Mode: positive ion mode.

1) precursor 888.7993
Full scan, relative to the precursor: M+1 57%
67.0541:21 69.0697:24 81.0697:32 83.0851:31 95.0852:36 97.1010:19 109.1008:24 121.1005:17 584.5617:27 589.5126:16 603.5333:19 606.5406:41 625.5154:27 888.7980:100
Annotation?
Ion formula C56H106NO6+; adduct and structure open. Confidence 0.99. Retention 1556 s. CE 30.
Peaks: 67.0541: C5H7+; 69.0697: C5H9+; 81.0697: C6H9+; 83.0851: C6H11+; 95.0852: C7H11+; 97.1010: C7H13+; 109.1008: C8H13+; 121.1005: C9H13+; 584.5617: C36H74NO4+; 603.5333: C39H71O4+; 888.7980: C56H106NO6+ precursor

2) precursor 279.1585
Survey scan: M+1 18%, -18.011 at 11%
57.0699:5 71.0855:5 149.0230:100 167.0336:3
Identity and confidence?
Tentatively MEHP, CCCCC(CC)COC(=O)c1ccccc1C(=O)O (C16H22O4, [M+H]+). Likely class: Benzene and substituted derivatives. Confidence 0.66. Retention 1555 s. CE 30.
Ranked candidates for C16H22O4 [M+H]+: MEHP, CCCCC(CC)COC(=O)c1ccccc1C(=O)O 66%; Octyl hydrogen phthalate, CCCCCCCCOC(=O)c1ccccc1C(=O)O 4%; other 30%
Peaks: 57.0699: C4H9+; 71.0855: C5H11+; 149.0230: C8H5O3+ loss of C8H18O

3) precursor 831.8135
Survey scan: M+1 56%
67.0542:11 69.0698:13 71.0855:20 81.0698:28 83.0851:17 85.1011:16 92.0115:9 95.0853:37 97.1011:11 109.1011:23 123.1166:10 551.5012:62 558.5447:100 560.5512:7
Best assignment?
Low-mass fragments fit 123.1166 C9H15+, 109.1011 C8H13+, 97.1011 C7H13+, 95.0853 C7H11+, 85.1011 C6H13+, 83.0851 C6H11+, 81.0698 C6H9+, 71.0855 C5H11+, 69.0698 C5H9+, 67.0542 C5H7+. No formula scored well. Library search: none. Retention 1557 s. CE 30.

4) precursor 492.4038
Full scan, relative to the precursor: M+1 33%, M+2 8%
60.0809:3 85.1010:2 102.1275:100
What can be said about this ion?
Tentative composition C30H54NO4+. Confidence 0.81. Retention 1558 s. CE 30.

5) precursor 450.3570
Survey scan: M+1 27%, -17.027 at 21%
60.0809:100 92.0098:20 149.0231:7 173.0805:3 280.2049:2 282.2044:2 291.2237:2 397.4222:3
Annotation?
Tentative composition C27H48NO4+. A better scan would help confirm this. Confidence 0.87. Retention 1552 s. CE 30.
Peaks: 60.0809: C3H10N+; 149.0231: C8H5O3+

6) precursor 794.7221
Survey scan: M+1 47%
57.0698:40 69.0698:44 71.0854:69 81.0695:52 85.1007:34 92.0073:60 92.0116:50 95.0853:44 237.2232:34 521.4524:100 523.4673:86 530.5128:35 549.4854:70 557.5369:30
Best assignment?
Ion formula C49H96NO6+; adduct and structure open. Retention 1562 s. CE 30.

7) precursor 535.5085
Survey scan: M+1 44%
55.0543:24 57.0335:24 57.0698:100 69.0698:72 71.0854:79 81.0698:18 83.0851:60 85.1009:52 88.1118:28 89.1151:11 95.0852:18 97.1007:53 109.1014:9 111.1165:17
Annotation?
Low-mass fragments fit 111.1165 C8H15+, 109.1014 C8H13+, 97.1007 C7H13+, 95.0852 C7H11+, 88.1118 C5H14N+, 85.1009 C6H13+, 83.0851 C6H11+, 81.0698 C6H9+, 71.0854 C5H11+, 69.0698 C5H9+, 57.0698 C4H9+, 57.0335 C3H5O+, 55.0543 C4H7+. No formula scored well. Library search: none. Retention 1552 s. CE 30.

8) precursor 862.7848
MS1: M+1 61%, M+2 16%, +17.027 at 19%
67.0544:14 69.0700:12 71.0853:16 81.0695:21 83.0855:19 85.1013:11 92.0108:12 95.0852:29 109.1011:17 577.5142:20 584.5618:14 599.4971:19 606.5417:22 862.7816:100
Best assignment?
Tentative composition C54H104NO6+. Likely class: Glycerolipids. Confidence 0.85. Retention 1566 s. CE 30.
Peaks: 67.0544: C5H7+; 69.0700: C5H9+; 71.0853: C5H11+; 81.0695: C6H9+; 83.0855: C6H11+; 85.1013: C6H13+; 95.0852: C7H11+; 109.1011: C8H13+; 584.5618: C36H74NO4+; 862.7816: C54H104NO6+ precursor

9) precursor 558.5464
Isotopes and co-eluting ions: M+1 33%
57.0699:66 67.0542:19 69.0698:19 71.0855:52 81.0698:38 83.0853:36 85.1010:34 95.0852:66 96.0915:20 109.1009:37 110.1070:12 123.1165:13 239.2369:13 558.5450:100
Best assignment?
Low-mass fragments fit 123.1165 C9H15+, 109.1009 C8H13+, 95.0852 C7H11+, 85.1010 C6H13+, 83.0853 C6H11+, 81.0698 C6H9+, 71.0855 C5H11+, 69.0698 C5H9+, 67.0542 C5H7+, 57.0699 C4H9+. Candidate ion formulas, none certain: C34H72NO4+ (score 0.42, explains 72%). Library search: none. Retention 1558 s. CE 30.

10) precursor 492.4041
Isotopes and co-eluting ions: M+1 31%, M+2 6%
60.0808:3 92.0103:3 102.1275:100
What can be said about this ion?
Tentative composition C30H54NO4+. Confidence 0.81. Retention 1552 s. CE 30.

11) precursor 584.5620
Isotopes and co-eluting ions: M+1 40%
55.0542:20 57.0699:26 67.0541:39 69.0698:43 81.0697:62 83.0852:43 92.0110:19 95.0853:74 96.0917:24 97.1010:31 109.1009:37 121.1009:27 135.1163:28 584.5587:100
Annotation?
Low-mass fragments fit 135.1163 C10H15+, 121.1009 C9H13+, 109.1009 C8H13+, 97.1010 C7H13+, 95.0853 C7H11+, 83.0852 C6H11+, 81.0697 C6H9+, 69.0698 C5H9+, 67.0541 C5H7+, 57.0699 C4H9+, 55.0542 C4H7+. Candidate ion formulas, none certain: C36H74NO4+ (score 0.41, explains 80%). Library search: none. Retention 1553 s. CE 30.

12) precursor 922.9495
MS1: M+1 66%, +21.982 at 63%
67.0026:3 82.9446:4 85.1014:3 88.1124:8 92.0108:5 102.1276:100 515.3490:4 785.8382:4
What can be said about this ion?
Low-mass fragments fit 102.1276 C6H16N+, 88.1124 C5H14N+. No formula scored well. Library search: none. Retention 1561 s. CE 30.

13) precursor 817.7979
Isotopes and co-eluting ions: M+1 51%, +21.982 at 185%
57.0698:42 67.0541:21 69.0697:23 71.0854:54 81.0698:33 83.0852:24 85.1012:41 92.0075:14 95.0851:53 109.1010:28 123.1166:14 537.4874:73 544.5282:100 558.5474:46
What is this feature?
Low-mass fragments fit 123.1166 C9H15+, 109.1010 C8H13+, 95.0851 C7H11+, 85.1012 C6H13+, 83.0852 C6H11+, 81.0698 C6H9+, 71.0854 C5H11+, 69.0697 C5H9+, 67.0541 C5H7+, 57.0698 C4H9+. No formula scored well. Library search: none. Retention 1552 s. CE 30.

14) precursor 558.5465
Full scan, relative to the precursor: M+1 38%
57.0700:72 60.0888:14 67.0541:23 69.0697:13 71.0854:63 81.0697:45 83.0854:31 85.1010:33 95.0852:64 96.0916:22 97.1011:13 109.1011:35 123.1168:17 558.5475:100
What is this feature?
Low-mass fragments fit 123.1168 C9H15+, 109.1011 C8H13+, 97.1011 C7H13+, 95.0852 C7H11+, 85.1010 C6H13+, 83.0854 C6H11+, 81.0697 C6H9+, 71.0854 C5H11+, 69.0697 C5H9+, 67.0541 C5H7+, 57.0700 C4H9+. Candidate ion formulas, none certain: C34H72NO4+ (score 0.39, explains 76%). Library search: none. Retention 1551 s. CE 30.

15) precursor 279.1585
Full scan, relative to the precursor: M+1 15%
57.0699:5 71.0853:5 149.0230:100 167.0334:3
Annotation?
Tentatively MEHP, CCCCC(CC)COC(=O)c1ccccc1C(=O)O (C16H22O4, [M+H]+). Confidence 0.66. Retention 1562 s. CE 30.
Ranked candidates for C16H22O4 [M+H]+: MEHP, CCCCC(CC)COC(=O)c1ccccc1C(=O)O 66%; Octyl hydrogen phthalate, CCCCCCCCOC(=O)c1ccccc1C(=O)O 4%; other 30%
Peaks: 57.0699: C4H9+; 71.0853: C5H11+; 149.0230: C8H5O3+ loss of C8H18O

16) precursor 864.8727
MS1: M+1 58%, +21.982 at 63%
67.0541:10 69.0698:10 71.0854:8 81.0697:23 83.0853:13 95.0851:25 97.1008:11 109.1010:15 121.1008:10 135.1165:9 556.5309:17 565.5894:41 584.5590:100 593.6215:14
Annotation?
Low-mass fragments fit 135.1165 C10H15+, 121.1008 C9H13+, 109.1010 C8H13+, 97.1008 C7H13+, 95.0851 C7H11+, 83.0853 C6H11+, 81.0697 C6H9+, 71.0854 C5H11+, 69.0698 C5H9+, 67.0541 C5H7+. No formula scored well. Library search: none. Retention 1558 s. CE 30.

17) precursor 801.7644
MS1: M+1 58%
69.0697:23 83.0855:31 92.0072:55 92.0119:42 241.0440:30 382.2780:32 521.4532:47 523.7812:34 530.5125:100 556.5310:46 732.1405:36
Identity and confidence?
Low-mass fragments fit 83.0855 C6H11+, 69.0697 C5H9+. No formula scored well. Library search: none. Retention 1562 s. CE 30.

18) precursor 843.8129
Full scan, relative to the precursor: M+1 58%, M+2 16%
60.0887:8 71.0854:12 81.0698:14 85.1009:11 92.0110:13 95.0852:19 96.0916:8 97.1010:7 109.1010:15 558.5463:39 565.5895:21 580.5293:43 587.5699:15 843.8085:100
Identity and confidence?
Low-mass fragments fit 109.1010 C8H13+, 97.1010 C7H13+, 95.0852 C7H11+, 85.1009 C6H13+, 81.0698 C6H9+, 71.0854 C5H11+. No formula scored well. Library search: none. Retention 1557 s. CE 30.

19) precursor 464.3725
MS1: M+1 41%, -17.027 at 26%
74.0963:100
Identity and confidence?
Tentative composition C28H50NO4+. Confidence 0.67. Retention 1564 s. CE 30.
Peaks: 74.0963: C4H12N+

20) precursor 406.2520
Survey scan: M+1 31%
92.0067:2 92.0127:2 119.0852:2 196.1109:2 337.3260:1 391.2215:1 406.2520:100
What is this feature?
Tentative composition C30H32N+. A better scan would help confirm this. Retention 1559 s. CE 30.

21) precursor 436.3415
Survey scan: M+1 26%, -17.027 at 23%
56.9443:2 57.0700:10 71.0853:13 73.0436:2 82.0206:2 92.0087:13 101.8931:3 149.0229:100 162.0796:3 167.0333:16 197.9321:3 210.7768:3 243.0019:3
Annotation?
C26H46NO4+; most likely C26H42O4 as [M+NH4]+. No structure assigned. Confidence 0.91. Retention 1552 s. CE 30.
Ranked candidates for C26H42O4 [M+NH4]+: Dinonyl phthalate, CCCCCCCCCOC(=O)c1ccccc1C(=O)OCCCCCCCCC 11%; Octyl decyl phthalate, CCCCCCCCCCOC(=O)c1ccccc1C(=O)OCCCCCCCC 5%; 1-O-heptyl 2-O-undecyl benzene-1,2-dicarboxylate, CCCCCCCCCCCOC(=O)c1ccccc1C(=O)OCCCCCCC 4%; bis(2-ethylheptyl) benzene-1,2-dicarboxylate, CCCCCC(CC)COC(=O)c1ccccc1C(=O)OCC(CC)CCCCC 3%; other 77%
Peaks: 57.0700: C4H9+; 71.0853: C5H11+; 149.0229: C8H5O3+; 167.0333: C8H7O4+

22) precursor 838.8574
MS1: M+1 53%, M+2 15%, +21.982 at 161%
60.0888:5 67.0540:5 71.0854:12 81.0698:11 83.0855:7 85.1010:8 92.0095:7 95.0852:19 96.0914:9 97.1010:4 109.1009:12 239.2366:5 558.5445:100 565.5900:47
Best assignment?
Low-mass fragments fit 109.1009 C8H13+, 95.0852 C7H11+, 85.1010 C6H13+, 83.0855 C6H11+, 81.0698 C6H9+, 71.0854 C5H11+. No formula scored well. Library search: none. Retention 1563 s. CE 30.

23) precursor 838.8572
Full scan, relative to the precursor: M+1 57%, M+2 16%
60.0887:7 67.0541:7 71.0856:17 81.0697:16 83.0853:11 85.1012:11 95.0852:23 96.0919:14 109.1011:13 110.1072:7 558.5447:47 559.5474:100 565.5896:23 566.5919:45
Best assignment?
Low-mass fragments fit 109.1011 C8H13+, 95.0852 C7H11+, 85.1012 C6H13+, 83.0853 C6H11+, 81.0697 C6H9+, 71.0856 C5H11+, 67.0541 C5H7+. No formula scored well. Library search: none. Retention 1556 s. CE 30.

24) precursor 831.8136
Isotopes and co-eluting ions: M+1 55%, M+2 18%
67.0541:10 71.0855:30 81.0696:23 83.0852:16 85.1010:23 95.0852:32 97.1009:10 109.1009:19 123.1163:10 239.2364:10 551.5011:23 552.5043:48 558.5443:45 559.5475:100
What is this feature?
Low-mass fragments fit 123.1163 C9H15+, 109.1009 C8H13+, 97.1009 C7H13+, 95.0852 C7H11+, 85.1010 C6H13+, 83.0852 C6H11+, 81.0696 C6H9+, 71.0855 C5H11+, 67.0541 C5H7+. No formula scored well. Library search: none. Retention 1563 s. CE 30.

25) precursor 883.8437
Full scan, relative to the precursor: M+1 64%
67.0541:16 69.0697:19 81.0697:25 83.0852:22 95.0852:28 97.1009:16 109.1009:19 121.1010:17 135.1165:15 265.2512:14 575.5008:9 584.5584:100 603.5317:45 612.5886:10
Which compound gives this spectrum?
Low-mass fragments fit 135.1165 C10H15+, 121.1010 C9H13+, 109.1009 C8H13+, 97.1009 C7H13+, 95.0852 C7H11+, 83.0852 C6H11+, 81.0697 C6H9+, 69.0697 C5H9+, 67.0541 C5H7+. No formula scored well. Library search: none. Retention 1564 s. CE 30.

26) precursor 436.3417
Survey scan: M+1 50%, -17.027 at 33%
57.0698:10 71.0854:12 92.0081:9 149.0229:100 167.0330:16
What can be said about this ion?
C26H46NO4+; most likely C26H42O4 as [M+NH4]+. No structure assigned. Likely class: Benzene and substituted derivatives. Confidence 0.93. Retention 1559 s. CE 30.
Ranked candidates for C26H42O4 [M+NH4]+: Dinonyl phthalate, CCCCCCCCCOC(=O)c1ccccc1C(=O)OCCCCCCCCC 11%; Octyl decyl phthalate, CCCCCCCCCCOC(=O)c1ccccc1C(=O)OCCCCCCCC 5%; 1-O-heptyl 2-O-undecyl benzene-1,2-dicarboxylate, CCCCCCCCCCCOC(=O)c1ccccc1C(=O)OCCCCCCC 4%; bis(2-ethylheptyl) benzene-1,2-dicarboxylate, CCCCCC(CC)COC(=O)c1ccccc1C(=O)OCC(CC)CCCCC 3%; other 77%
Peaks: 57.0698: C4H9+; 71.0854: C5H11+; 149.0229: C8H5O3+; 167.0330: C8H7O4+

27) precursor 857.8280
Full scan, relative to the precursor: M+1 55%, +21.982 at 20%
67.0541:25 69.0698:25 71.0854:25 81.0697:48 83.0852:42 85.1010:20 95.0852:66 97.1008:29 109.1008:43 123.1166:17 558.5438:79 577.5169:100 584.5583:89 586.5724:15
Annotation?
Low-mass fragments fit 123.1166 C9H15+, 109.1008 C8H13+, 97.1008 C7H13+, 95.0852 C7H11+, 85.1010 C6H13+, 83.0852 C6H11+, 81.0697 C6H9+, 71.0854 C5H11+, 69.0698 C5H9+, 67.0541 C5H7+. No formula scored well. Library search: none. Retention 1555 s. CE 30.

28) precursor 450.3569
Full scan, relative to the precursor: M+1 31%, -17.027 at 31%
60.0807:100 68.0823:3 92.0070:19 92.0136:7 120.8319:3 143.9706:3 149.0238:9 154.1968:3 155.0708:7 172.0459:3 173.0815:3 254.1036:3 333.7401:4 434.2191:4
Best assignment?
Ion formula C27H48NO4+; adduct and structure open. A better scan would help confirm this. Confidence 0.95. Retention 1561 s. CE 30.
Peaks: 60.0807: C3H10N+; 149.0238: C8H5O3+; 155.0708: C8H11O3+

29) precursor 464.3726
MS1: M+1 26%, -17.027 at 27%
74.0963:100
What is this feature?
Tentative composition C28H50NO4+. Confidence 0.78. Retention 1557 s. CE 30.
Peaks: 74.0963: C4H12N+

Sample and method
Source: Mus musculus
Instrument: Thermo Q Exactive Orbitrap
Sample metadata: material: differentiated adipocytes (cultured cells); treatment: iso-FA 16:0[D7] tracer; strain: 3T3-L1; dose: 100 uM; cobalamin: 500 nM; genotype: Bckdha knockout; time: 96 h
Title: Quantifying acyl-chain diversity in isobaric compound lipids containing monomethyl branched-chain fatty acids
